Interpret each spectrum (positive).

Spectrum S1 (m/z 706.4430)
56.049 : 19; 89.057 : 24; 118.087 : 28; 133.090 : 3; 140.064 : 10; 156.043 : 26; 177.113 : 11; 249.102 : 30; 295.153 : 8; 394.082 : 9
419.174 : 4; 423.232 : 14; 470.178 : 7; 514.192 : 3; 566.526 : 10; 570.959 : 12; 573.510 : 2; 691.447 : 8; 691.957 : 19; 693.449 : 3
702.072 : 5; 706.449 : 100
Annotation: Ion formula probably C39H64NO10+. This scan alone may not settle the call. tR 1.5 min.

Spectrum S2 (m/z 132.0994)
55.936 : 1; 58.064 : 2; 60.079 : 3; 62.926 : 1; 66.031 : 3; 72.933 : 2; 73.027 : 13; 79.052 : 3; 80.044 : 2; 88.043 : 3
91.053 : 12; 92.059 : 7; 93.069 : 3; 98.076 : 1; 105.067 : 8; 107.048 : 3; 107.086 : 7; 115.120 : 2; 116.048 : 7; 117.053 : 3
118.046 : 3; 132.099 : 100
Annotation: Neutral losses: C3H9N to 73.027. Low-mass fragments fit 73.027 C3H5O2+, 58.064 C3H8N+. Formula: undetermined. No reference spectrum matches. tR 1.5 min.

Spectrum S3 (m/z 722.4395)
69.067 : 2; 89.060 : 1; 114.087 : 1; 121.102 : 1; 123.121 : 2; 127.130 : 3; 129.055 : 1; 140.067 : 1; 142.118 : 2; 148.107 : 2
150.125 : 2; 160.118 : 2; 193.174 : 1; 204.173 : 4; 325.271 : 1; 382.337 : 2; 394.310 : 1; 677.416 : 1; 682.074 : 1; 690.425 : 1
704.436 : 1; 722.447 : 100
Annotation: Ion formula probably C39H64NO11+. This scan alone may not settle the call. tR 1.5 min.

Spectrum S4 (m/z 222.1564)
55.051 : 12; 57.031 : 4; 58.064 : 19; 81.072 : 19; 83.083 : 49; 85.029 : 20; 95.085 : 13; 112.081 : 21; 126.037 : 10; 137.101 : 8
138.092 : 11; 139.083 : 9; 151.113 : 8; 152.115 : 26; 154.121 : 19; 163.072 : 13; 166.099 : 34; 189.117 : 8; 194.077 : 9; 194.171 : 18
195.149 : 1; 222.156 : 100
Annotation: Low-mass fragments fit 58.064 C3H8N+. Formula: undetermined. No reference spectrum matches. tR 1.5 min.

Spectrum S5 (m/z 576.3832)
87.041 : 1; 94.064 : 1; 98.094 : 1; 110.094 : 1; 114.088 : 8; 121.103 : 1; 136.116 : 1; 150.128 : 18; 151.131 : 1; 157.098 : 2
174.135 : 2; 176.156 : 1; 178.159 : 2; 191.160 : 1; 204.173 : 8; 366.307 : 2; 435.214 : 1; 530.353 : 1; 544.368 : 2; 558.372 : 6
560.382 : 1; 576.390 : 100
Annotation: Neutral losses: H2O to 558.372. Low-mass fragments fit 150.128 C10H16N+. Formula: undetermined. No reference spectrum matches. tR 1.6 min.

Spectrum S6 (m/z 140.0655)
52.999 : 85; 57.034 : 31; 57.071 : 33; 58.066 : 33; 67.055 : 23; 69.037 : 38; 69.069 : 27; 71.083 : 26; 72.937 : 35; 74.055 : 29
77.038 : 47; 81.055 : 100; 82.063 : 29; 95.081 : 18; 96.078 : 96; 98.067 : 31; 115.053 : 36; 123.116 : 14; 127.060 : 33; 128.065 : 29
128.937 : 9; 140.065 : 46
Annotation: Low-mass fragments fit 69.069 C5H9+, 67.055 C5H7+. Formula: undetermined. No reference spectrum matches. tR 1.6 min.

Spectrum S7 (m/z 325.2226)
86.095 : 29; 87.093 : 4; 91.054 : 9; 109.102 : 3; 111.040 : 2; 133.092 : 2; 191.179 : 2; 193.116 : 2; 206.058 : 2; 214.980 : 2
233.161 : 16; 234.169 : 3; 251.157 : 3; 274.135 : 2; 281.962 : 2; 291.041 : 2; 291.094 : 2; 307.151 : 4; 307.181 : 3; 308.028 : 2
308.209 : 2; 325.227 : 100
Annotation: [M]+ of C21H29N2O; best candidate, uncertain: Denatonium, CC[N+](CC)(CC(=O)Nc1c(C)cccc1C)Cc1ccccc1. This scan alone may not settle the call. tR 1.7 min.
Ranked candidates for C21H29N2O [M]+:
- Denatonium, CC[N+](CC)(CC(=O)Nc1c(C)cccc1C)Cc1ccccc1 51%
- none of these 49%
Assigned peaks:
- 86.095 = C5H12N+
- 91.054 = C7H7+
- 109.102 = C8H13+
- 191.179 = C14H23+ loss of C7H6N2O
- 325.227 = precursor

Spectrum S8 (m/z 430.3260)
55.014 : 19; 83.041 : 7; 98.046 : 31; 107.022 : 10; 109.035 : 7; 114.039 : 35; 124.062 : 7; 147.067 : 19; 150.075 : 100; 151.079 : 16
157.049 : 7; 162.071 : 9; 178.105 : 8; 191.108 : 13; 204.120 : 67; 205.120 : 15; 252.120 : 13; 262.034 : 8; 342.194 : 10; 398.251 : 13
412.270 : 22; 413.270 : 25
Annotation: Ion formula probably C27H44NO3+. This scan alone may not settle the call. Some main peaks are unassigned, so the spectrum may be mixed. tR 1.7 min.

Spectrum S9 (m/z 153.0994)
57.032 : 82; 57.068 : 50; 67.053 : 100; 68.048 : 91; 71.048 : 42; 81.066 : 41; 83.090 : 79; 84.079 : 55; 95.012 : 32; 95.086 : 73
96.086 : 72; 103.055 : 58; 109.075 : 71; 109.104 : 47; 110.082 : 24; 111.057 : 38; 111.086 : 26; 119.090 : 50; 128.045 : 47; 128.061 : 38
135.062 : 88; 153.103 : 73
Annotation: Low-mass fragments fit 84.079 C5H10N+. Often a marker: 84.079 (lysine or pipecolate immonium); isomers are possible. Formula: undetermined. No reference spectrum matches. tR 1.8 min.

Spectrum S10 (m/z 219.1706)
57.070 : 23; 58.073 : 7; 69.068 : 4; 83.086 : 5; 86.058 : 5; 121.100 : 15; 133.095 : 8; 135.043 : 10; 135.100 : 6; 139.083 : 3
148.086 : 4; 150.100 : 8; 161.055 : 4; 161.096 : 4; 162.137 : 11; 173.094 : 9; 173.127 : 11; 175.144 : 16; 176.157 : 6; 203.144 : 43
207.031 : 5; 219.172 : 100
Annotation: Neutral losses: C2H6O to 173.127. Low-mass fragments fit 135.100 C6H15O3+, 133.095 C5H13N2O2+, 83.086 C6H11+, 69.068 C5H9+, 57.070 C4H9+. Formula: undetermined. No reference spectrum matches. tR 1.8 min.

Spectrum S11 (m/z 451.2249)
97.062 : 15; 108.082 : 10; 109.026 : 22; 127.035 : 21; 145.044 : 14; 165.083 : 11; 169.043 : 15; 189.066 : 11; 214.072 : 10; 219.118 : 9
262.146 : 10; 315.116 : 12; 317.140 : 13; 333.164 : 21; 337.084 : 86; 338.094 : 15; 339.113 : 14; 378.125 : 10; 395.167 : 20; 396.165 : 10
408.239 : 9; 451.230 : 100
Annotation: Ion formula probably C22H36NaO8+. Another ion of the same compound would help confirm this. tR 1.8 min.

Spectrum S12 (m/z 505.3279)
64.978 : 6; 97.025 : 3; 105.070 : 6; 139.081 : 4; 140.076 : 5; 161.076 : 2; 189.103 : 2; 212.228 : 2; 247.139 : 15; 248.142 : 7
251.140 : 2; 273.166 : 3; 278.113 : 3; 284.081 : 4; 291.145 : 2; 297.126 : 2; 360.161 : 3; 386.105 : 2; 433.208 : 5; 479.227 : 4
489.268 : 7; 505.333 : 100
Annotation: Ion formula C24H50NaO9+; adduct and structure open. Another ion of the same compound would help confirm this. tR 1.8 min.

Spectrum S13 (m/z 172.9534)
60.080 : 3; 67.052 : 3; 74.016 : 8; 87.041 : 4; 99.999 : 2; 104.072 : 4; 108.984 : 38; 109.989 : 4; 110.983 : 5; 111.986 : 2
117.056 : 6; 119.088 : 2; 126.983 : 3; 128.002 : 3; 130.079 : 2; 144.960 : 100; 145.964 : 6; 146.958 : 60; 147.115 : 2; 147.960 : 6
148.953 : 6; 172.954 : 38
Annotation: Likely inorganic or metal-containing ion. tR 1.9 min.

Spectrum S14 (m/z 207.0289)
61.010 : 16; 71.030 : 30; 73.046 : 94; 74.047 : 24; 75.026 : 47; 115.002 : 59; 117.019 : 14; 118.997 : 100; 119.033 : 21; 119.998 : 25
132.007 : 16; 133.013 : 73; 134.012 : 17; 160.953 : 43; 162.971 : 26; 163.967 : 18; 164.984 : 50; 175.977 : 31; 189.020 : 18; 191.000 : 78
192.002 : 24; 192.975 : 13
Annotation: Neutral losses: H2O to 189.020. Low-mass fragments fit 115.002 C4H3O4+. Formula: undetermined. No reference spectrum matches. tR 1.9 min.

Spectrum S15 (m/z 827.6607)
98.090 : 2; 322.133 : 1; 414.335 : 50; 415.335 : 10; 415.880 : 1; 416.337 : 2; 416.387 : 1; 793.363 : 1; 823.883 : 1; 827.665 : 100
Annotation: Ion formula probably C54H87N2O4+. Another ion of the same compound would help confirm this. tR 1.9 min.
Assigned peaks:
- 414.335 = C27H44NO2+
- 415.335 = C31H43+
- 827.665 = precursor

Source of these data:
Species: Antarctic bacteria
Acquired on: Agilent QTOF
Study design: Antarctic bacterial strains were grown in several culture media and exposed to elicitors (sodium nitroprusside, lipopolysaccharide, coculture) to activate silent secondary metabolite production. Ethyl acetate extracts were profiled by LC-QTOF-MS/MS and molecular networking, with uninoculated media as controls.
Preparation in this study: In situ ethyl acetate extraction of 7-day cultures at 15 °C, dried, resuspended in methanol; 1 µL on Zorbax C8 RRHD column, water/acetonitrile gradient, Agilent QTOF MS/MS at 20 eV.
Treatment: sodium nitroprusside (SNP)
Medium: SCA
Study: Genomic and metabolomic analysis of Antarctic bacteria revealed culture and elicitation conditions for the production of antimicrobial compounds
